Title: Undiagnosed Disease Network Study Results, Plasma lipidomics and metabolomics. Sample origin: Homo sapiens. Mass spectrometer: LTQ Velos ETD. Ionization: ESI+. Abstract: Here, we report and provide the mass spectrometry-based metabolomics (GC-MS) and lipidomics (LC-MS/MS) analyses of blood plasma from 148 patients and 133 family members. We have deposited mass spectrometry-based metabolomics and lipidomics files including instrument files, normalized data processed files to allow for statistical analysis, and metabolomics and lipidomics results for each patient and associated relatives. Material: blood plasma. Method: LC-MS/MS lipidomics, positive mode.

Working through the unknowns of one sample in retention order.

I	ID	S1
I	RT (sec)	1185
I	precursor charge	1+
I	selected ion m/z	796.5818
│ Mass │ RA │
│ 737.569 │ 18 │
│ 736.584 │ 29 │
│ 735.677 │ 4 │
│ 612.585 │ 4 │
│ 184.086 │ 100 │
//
Ion formula probably C45H83NO8P+.
Annotated peaks: 737.569 = C43H80NO6P+•

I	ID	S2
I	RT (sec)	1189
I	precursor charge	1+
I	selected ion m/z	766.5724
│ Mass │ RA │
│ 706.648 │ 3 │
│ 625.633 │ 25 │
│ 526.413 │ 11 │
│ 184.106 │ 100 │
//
Ion formula probably C44H81NO7P+. This scan alone may not settle the call. Much of the strong signal is not assigned to this ion.

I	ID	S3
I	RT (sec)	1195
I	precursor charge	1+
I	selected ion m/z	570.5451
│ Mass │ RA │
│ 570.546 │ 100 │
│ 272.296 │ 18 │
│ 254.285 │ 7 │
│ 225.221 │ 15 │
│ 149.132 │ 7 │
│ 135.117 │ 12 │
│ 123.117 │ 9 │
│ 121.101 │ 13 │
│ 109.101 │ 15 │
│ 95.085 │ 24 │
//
Ion formula probably C35H72NO4+. This scan alone may not settle the call. Confidence 0.69.
Annotated peaks: 95.085 = C7H11+ | 109.101 = C8H13+ | 121.101 = C9H13+ | 123.117 = C9H15+ | 135.117 = C10H15+ | 149.132 = C11H17+ | 225.221 = C15H29O+ | 570.546 = precursor

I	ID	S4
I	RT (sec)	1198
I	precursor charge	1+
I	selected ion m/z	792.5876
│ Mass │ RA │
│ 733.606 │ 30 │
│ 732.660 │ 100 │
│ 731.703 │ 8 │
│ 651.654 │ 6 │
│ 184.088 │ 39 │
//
Ion formula probably C46H83NO7P+. Much of the strong signal is not assigned to this ion.

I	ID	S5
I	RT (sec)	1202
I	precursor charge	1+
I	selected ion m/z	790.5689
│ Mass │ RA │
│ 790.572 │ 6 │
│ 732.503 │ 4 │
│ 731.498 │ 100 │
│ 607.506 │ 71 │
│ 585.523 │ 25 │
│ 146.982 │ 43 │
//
C44H82NNaO7P+; most likely C44H82NO7P as [M+Na]+. No structure assigned. Class: Glycerophospholipids. Confidence 0.75.
Annotated peaks: 146.982 = C2H5NaO4P+ | 585.523 = C39H69O3+ | 731.498 = C41H73NaO7P+ (C3H9N lost) | 790.572 = precursor

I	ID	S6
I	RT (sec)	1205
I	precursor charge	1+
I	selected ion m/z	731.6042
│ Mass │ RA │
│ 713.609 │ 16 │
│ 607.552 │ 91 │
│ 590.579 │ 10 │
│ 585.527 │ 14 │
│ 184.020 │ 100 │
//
Ion formula probably C41H84N2O6P+.

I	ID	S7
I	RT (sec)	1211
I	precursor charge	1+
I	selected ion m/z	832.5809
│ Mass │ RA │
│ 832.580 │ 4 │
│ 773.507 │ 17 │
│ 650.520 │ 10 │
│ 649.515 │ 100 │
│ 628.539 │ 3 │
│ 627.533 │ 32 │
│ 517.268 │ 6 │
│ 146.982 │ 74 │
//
Ion formula C46H84NNaO8P+; adduct and structure open. Confidence 0.91.
Annotated peaks: 146.982 = C2H5NaO4P+ | 517.268 = C27H43NaO6P+ | 627.533 = C41H71O4+ | 773.507 = C43H75NaO8P+ (C3H9N lost) | 832.580 = precursor

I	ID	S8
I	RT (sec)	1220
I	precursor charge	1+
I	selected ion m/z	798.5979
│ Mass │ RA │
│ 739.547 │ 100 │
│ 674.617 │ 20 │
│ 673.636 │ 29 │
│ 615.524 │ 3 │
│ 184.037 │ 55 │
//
Ion formula probably C45H85NO8P+.
Annotated peaks: 184.037 = C4H11NO5P+ | 673.636 = C44H83NO3+• | 674.617 = C44H82O4+• | 739.547 = C42H78NO7P+•

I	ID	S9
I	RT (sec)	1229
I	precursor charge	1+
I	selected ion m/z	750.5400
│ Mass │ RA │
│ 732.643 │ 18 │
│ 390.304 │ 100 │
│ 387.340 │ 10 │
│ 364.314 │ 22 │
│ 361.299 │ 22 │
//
Ion formula C43H77NO7P+; adduct and structure open. This scan alone may not settle the call. Confidence 0.95.

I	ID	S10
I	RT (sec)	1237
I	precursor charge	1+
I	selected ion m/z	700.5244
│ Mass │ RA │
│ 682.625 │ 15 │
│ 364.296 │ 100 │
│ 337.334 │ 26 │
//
Ion formula probably C39H75NO7P+. Class: Glycerophospholipids. This scan alone may not settle the call. Confidence 0.83.
Annotated peaks: 364.296 = C19H43NO3P+

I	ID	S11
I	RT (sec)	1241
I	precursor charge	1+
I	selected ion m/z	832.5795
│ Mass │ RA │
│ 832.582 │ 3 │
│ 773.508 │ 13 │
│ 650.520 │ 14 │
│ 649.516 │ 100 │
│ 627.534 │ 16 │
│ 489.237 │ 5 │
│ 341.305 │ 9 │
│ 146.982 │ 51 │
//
Tentatively the lipid PC 38:4 (C46H84NO8P, [M+Na]+). Confidence 0.50.
Annotated peaks: 146.982 = C2H5NaO4P+ | 341.305 = C21H41O3+ | 489.237 = C25H39NaO6P+ | 627.534 = C41H71O4+ | 773.508 = C43H75NaO8P+ (C3H9N lost) | 832.582 = precursor

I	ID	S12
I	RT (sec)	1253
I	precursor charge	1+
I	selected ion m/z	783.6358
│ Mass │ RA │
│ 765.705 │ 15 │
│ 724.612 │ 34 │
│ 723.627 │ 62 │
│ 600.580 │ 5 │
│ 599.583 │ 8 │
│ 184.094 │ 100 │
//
Ion formula probably C45H88N2O6P+. This scan alone may not settle the call.

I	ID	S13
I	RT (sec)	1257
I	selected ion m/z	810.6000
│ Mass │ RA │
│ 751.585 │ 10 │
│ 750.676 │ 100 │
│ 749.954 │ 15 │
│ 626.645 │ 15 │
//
Ion formula probably C46H85NO8P+. This scan alone may not settle the call. Much of the strong signal is not assigned to this ion.

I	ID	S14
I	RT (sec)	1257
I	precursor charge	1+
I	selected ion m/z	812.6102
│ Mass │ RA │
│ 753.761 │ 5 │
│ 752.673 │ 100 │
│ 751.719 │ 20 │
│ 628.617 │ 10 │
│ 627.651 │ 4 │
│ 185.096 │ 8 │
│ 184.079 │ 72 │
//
Ion formula probably C46H87NO8P+. This scan alone may not settle the call. Much of the strong signal is not assigned to this ion.

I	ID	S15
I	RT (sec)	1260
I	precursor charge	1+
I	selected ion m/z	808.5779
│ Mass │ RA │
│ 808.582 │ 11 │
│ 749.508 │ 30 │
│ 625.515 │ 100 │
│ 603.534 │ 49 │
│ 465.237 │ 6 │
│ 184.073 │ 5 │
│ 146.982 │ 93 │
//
Ion formula probably C44H84NNaO8P+. Class: Glycerophospholipids. Confidence 0.64.
Annotated peaks: 146.982 = C2H5NaO4P+ | 465.237 = C23H39NaO6P+ | 603.534 = C39H71O4+ | 749.508 = C41H75NaO8P+ (C3H9N lost) | 808.582 = precursor
